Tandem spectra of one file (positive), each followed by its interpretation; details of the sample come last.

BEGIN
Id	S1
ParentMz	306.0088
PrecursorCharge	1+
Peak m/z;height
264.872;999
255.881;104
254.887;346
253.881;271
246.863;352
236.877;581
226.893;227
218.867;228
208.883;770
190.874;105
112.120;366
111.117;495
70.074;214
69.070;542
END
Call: Small ions: 69.070 C5H9+. RT = 0.4 min

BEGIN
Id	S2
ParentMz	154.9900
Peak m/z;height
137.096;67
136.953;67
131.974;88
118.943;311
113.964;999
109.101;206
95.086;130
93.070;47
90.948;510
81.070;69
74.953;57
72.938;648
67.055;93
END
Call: Reads as inorganic or metal-containing ion. RT = 0.2 min

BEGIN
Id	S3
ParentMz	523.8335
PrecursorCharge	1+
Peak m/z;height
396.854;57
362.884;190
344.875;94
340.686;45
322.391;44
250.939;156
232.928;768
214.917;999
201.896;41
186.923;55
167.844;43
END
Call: Reads as inorganic or metal-containing ion. RT = 1.2 min

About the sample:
The study covers: Bacteria, Fungi
Instrument: Q Exactive Plus
Preparation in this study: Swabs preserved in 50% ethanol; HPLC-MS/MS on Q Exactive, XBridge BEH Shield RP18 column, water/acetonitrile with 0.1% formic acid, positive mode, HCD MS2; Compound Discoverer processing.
Material: building material coupon swab
Setting: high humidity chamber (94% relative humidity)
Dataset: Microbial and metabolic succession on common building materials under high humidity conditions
